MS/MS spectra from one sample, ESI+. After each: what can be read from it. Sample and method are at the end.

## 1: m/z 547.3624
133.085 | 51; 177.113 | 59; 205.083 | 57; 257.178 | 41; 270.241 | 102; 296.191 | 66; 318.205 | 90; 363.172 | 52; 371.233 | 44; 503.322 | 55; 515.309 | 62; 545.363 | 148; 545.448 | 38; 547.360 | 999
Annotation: Tentative composition C27H56KO8+. Another ion of the same compound would help confirm this. Elutes at 396 s.

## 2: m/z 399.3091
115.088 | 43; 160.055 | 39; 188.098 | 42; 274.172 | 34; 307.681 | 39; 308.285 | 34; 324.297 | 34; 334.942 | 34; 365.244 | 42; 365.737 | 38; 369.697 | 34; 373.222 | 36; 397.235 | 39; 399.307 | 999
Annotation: Tentative composition C21H44NaO5+. Another ion of the same compound would help confirm this. Elutes at 402 s.

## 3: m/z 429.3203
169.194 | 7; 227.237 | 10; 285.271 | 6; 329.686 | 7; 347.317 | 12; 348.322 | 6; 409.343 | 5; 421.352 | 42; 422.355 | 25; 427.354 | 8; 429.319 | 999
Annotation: Tentative composition C22H46NaO6+. Another ion of the same compound would help confirm this. Elutes at 402 s.

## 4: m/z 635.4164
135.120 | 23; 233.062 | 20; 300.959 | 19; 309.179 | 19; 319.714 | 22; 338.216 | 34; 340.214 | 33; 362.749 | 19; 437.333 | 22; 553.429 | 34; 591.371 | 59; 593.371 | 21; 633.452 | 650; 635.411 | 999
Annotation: Tentative composition C31H64KO10+. Another ion of the same compound would help confirm this. Elutes at 420 s.

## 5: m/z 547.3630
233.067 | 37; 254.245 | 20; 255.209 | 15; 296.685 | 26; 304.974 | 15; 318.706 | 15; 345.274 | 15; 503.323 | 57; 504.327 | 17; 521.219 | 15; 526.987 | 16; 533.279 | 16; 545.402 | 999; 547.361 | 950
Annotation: Tentative composition C27H56KO8+. Another ion of the same compound would help confirm this. Elutes at 426 s.

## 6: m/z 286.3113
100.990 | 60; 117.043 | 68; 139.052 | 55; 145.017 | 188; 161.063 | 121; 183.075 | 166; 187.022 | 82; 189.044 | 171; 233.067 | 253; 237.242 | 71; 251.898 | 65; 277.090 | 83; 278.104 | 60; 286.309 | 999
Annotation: Tentative composition C18H40NO+. This scan alone may not settle the call. Elutes at 441 s.

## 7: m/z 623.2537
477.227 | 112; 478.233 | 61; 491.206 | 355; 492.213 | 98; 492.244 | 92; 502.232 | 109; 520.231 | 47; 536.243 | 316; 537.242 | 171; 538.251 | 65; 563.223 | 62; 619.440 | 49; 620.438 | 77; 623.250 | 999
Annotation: Tentative composition C35H35N4O7+. Estimated probability 0.54. Elutes at 484 s.
Possible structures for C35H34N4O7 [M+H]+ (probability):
- 0.12 C=CC1=C(C)C2=NC1=CC1=NC(=CC3=NC4=C(C5=NC(=C2)C(C)C5CCC(=O)O)C(O)(C(=O)OC)OC(=O)C4=C3C)C(CC)=C1C (in silico)
- 0.88 none of these
Fragment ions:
- 537.242 = C33H33N2O5+ (C2H2N2O2 lost)
- 563.223 = C33H31N4O5+ (C2H4O2 lost)
- 623.250 = C35H35N4O7+ (precursor)

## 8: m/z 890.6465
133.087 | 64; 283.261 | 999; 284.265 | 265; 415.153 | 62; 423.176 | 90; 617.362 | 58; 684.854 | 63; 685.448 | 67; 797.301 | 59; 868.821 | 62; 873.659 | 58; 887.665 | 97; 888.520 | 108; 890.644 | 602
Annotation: [M+NH4]+ of C48H89O11P; a weak lead is CCCCC=CCCCCCCCC(=O)OC(CO)COP(=O)(O)OCC(COC(=O)CCCCCCCCCCCCC)OC(=O)CCCCCCCC=CCCCC or something close to it. Estimated probability 0.57. Elutes at 492 s.
Fragment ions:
- 283.261 = C18H35O2+
- 890.644 = C48H93NO11P+ (precursor)

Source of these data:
Organism: Cyanobacteria
MS platform: maXis
Study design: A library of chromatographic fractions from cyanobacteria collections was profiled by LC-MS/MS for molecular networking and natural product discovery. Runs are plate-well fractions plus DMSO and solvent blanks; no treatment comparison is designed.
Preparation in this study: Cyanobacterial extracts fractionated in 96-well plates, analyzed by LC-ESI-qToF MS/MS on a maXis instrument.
Method: LC-ESI-qToF MS/MS, maXis
Dataset: Cyanobacteria
Repository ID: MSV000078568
